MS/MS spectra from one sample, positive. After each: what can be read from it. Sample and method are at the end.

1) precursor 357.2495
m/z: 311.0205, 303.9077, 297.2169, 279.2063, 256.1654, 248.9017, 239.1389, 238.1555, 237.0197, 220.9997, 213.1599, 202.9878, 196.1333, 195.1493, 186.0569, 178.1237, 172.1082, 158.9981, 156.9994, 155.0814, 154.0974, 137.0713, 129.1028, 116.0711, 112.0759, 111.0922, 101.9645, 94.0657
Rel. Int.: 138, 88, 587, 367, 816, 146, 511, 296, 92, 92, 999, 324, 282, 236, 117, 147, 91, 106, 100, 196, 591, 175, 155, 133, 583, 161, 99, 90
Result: Likely formula C17H32N4O4 ([M+H]+, ion C17H33N4O4+). It comes off at 63 s.
Peaks:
- 94.0657 C6H8N+
- 111.0922 C6H11N2+
- 112.0759 C6H10NO+
- 116.0711 C5H10NO2+
- 129.1028 C6H13N2O+
- 137.0713 C7H9N2O+
- 154.0974 C7H12N3O+
- 155.0814 C7H11N2O2+
- 172.1082 C7H14N3O2+
- 178.1237 C11H16NO+
- 195.1493 C11H19N2O+
- 196.1333 C11H18NO2+
- 213.1599 C11H21N2O2+
- 238.1555 C12H20N3O2+
- 239.1389 C12H19N2O3+
- 256.1654 C12H22N3O3+
- 279.2063 C16H27N2O2+ loss of CH6N2O2
- 297.2169 C16H29N2O3+ loss of CH4N2O

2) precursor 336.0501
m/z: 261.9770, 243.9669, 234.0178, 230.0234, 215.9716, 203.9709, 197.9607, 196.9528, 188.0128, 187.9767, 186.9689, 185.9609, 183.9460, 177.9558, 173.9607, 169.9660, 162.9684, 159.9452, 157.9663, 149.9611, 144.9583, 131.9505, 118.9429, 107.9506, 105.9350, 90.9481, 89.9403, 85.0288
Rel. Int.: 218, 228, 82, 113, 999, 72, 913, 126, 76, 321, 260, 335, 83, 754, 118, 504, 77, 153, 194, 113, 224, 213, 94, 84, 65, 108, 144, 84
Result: Reads as inorganic or metal-containing ion. It comes off at 135 s.

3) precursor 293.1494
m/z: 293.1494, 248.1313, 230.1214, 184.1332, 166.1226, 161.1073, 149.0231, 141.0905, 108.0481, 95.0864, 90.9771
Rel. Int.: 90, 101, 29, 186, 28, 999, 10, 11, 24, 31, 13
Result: Neutral losses: C5H8O4 to 161.1073. Tentative formulas, best first: C15H21N2O4+ (72% of fragment height). The first would be C15H20N2O4 as [M+H]+. If C15H21N2O4+: main product ions: 184.1332 C10H18NO2+, 161.1073 C10H13N2+. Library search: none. It comes off at 128 s.

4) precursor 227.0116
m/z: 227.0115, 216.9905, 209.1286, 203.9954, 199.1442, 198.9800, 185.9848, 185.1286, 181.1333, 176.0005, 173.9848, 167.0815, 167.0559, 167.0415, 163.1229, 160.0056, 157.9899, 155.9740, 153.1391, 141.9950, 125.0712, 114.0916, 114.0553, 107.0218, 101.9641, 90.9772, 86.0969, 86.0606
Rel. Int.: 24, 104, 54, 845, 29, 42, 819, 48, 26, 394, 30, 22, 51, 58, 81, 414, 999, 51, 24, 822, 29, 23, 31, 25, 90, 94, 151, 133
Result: No formula scored well. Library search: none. It comes off at 62 s.

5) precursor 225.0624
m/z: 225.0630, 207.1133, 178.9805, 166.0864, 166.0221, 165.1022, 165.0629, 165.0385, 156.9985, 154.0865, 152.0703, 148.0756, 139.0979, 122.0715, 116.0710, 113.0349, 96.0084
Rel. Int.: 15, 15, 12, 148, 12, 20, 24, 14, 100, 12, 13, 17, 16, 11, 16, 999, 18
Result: Tentative composition C8H9N4O4+. It comes off at 49 s.
Peaks:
- 113.0349 C4H5N2O2+
- 225.0630 precursor

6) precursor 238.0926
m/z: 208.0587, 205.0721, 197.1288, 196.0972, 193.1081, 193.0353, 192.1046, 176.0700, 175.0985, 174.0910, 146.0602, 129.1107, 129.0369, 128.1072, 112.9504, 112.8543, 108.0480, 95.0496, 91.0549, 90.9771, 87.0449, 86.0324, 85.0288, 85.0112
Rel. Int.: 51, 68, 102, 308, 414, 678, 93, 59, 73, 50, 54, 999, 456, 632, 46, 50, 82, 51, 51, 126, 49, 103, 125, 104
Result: Neutral losses: C2H7N to 193.0353. Low-mass fragments fit 85.0288 C4H5O2+. No formula scored well. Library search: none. It comes off at 136 s.

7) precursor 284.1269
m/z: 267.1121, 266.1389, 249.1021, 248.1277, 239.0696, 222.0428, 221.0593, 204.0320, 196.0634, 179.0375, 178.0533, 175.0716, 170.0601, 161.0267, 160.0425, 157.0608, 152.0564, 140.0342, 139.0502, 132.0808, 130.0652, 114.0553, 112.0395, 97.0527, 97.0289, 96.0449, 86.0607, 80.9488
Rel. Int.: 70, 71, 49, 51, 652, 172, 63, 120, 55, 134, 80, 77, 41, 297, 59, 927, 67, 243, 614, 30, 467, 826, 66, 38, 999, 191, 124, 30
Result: Neutral losses: C2H7N to 239.0696. Low-mass fragments fit 140.0342 C6H6NO3+, 130.0652 C9H8N+, 114.0553 C5H8NO2+, 112.0395 C5H6NO2+, 97.0289 C5H5O2+, 96.0449 C5H6NO+, 86.0607 C4H8NO+. Possible markers: 130.0652 (indole methylene). No formula scored well. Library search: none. It comes off at 54 s.

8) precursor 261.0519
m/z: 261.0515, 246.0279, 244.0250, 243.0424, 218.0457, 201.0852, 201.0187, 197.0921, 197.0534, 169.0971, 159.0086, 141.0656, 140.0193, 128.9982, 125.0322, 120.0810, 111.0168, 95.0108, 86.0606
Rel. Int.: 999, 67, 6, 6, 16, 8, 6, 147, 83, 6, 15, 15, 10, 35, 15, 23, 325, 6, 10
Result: Likely formula C7H14N2O5S ([M+Na]+, ion C7H14N2NaO5S+). This ion alone may not settle the call. It comes off at 51 s.
Peaks:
- 111.0168 C2H4N2NaO2+
- 125.0322 C3H6N2NaO2+
- 128.9982 C3H6NaO2S+
- 141.0656 C6H9N2O2+
- 159.0086 C4H8NaO3S+
- 197.0534 C6H10N2NaO4+ loss of CH4OS
- 218.0457 C6H13NNaO4S+ loss of HNCO
- 261.0515 precursor

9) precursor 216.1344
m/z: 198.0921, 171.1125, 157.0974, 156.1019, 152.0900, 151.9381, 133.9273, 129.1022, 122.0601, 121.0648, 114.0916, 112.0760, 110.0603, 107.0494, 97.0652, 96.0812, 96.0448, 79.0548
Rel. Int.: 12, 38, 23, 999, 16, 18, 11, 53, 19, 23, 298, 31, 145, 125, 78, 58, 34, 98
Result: Likely formula C9H17N3O3 ([M+H]+, ion C9H18N3O3+). It comes off at 92 s.
Peaks:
- 79.0548 C6H7+
- 96.0812 C6H10N+
- 97.0652 C6H9O+
- 107.0494 C7H7O+
- 110.0603 C6H8NO+
- 114.0916 C6H12NO+
- 129.1022 C6H13N2O+ loss of C3H5NO2
- 156.1019 C8H14NO2+ loss of CH4N2O

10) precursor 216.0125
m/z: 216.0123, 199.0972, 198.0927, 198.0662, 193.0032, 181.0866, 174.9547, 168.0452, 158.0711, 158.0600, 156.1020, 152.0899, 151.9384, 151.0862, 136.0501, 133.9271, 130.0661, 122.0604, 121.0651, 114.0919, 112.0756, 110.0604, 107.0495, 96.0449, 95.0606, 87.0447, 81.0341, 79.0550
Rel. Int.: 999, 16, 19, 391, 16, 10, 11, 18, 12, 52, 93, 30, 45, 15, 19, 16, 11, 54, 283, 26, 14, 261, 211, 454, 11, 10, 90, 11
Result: No formula scored well. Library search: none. It comes off at 79 s.

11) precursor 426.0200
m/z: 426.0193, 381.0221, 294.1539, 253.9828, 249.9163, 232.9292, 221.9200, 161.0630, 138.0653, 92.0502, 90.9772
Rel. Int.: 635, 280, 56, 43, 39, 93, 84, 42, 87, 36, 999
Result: Reads as inorganic or metal-containing ion. It comes off at 131 s.

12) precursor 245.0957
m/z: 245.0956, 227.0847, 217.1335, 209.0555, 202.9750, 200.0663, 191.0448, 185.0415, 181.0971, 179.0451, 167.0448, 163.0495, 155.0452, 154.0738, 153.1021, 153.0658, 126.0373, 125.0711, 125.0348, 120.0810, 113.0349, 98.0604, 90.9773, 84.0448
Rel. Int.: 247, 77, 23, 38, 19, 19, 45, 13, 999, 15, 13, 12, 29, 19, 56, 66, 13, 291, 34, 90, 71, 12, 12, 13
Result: [M+H]+ of C10H16N2O3S; a weak lead is Cyclo(L-Pro-OMet), C[S+]([O-])CCC1NC(=O)C2CCCN2C1=O or something close to it. Class: Carboxylic acids and derivatives. It comes off at 52 s.
Peaks:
- 113.0349 C4H5N2O2+
- 120.0810 C8H10N+
- 125.0711 C6H9N2O+
- 153.0658 C7H9N2O2+ loss of C3H8OS
- 153.1021 C8H13N2O+ loss of C2H4O2S
- 181.0971 C9H13N2O2+ loss of CH4OS
- 227.0847 C10H15N2O2S+ loss of H2O
- 245.0956 precursor
Chance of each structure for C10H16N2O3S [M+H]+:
- Cyclo(L-Pro-OMet), C[S+]([O-])CCC1NC(=O)C2CCCN2C1=O (59%)
- none of these (41%)

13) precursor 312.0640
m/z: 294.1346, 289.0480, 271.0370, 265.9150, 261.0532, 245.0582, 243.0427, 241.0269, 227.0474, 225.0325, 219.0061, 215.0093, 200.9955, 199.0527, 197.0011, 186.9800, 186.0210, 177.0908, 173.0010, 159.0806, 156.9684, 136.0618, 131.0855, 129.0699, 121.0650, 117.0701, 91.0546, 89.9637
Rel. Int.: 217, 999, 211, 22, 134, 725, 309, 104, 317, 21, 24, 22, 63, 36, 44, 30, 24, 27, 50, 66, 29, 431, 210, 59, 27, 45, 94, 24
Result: Low-mass fragments fit 131.0855 C10H11+, 129.0699 C10H9+, 91.0546 C7H7+. No formula scored well. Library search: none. It comes off at 137 s.

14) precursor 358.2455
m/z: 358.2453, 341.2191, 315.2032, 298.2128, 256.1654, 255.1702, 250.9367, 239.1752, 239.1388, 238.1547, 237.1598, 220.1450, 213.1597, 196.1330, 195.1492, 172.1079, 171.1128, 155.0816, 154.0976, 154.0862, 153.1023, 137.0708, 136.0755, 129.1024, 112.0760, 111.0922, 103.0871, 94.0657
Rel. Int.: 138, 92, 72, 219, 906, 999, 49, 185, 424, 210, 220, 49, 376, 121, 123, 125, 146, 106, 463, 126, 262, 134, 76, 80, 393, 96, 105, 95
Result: Likely formula C16H31N5O4 ([M+H]+, ion C16H32N5O4+). It comes off at 47 s.
Peaks:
- 94.0657 C6H8N+
- 103.0871 C4H11N2O+
- 111.0922 C6H11N2+
- 112.0760 C6H10NO+
- 129.1024 C6H13N2O+
- 136.0755 C8H10NO+
- 137.0708 C7H9N2O+
- 153.1023 C8H13N2O+
- 154.0862 C8H12NO2+
- 154.0976 C7H12N3O+
- 155.0816 C7H11N2O2+
- 171.1128 C8H15N2O2+
- 172.1079 C7H14N3O2+
- 195.1492 C11H19N2O+
- 196.1330 C11H18NO2+
- 213.1597 C11H21N2O2+
- 237.1598 C13H21N2O2+
- 238.1547 C12H20N3O2+
- 239.1388 C12H19N2O3+
- 239.1752 C13H23N2O2+
- 255.1702 C13H23N2O3+
- 256.1654 C12H22N3O3+
- 298.2128 C15H28N3O3+ loss of CH4N2O
- 315.2032 C14H27N4O4+ loss of C2H5N
- 341.2191 C16H29N4O4+ loss of NH3
- 358.2453 precursor

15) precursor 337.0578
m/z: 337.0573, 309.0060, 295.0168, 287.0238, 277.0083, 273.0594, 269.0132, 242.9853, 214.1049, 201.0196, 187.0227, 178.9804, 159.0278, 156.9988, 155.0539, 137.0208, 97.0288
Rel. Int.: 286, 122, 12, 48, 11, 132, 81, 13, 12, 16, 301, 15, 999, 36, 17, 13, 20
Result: Likely formula C11H14N4O5S ([M+Na]+, ion C11H14N4NaO5S+). This ion alone may not settle the call. It comes off at 48 s.
Peaks:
- 159.0278 C5H4N4NaO+
- 187.0227 C6H4N4NaO2+
- 273.0594 C10H10N4NaO4+ loss of CH4OS
- 337.0573 precursor

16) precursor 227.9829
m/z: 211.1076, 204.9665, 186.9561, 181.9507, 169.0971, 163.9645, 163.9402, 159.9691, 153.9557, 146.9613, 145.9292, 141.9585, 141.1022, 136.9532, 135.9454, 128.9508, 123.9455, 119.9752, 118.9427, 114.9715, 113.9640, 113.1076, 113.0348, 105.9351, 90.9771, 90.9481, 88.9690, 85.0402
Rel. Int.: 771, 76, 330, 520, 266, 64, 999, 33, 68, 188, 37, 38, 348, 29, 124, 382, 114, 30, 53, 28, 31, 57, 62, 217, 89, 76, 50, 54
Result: Reads as inorganic or metal-containing ion. It comes off at 118 s.

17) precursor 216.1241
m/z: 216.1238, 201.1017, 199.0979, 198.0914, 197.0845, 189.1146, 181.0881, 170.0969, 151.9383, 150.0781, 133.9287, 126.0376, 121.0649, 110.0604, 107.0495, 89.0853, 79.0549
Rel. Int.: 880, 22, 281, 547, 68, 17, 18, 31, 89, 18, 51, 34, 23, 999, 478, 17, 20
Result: Tentative composition C11H14N5+. This ion alone may not settle the call. It comes off at 148 s.

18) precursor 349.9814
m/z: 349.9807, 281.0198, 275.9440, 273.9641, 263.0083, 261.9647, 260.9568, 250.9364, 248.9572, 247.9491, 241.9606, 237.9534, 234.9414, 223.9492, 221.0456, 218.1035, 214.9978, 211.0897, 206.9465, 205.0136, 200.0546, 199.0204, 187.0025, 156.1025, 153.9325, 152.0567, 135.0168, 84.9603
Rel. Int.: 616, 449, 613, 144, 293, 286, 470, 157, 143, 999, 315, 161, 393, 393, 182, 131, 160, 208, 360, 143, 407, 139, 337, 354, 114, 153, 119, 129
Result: Reads as inorganic or metal-containing ion. It comes off at 49 s.

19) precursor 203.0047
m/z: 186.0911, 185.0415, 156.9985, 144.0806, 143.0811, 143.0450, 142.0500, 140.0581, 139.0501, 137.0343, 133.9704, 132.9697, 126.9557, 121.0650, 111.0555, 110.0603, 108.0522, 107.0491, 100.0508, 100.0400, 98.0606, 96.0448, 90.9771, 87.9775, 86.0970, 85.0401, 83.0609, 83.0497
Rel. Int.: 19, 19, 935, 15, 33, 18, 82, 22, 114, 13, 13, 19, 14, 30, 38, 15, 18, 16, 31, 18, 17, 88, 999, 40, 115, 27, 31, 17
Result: Neutral losses: CH2O2 to 156.9985. No formula scored well. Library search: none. It comes off at 51 s.

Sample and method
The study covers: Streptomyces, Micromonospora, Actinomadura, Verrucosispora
Mass spectrometer: Q Exactive
Material: bacterial culture crude extract
Method: Q Exactive, C18, positive mode
Strain: PTE-034
Time: 7 days
Medium: medium A1
Extract: ethyl acetate
Dataset: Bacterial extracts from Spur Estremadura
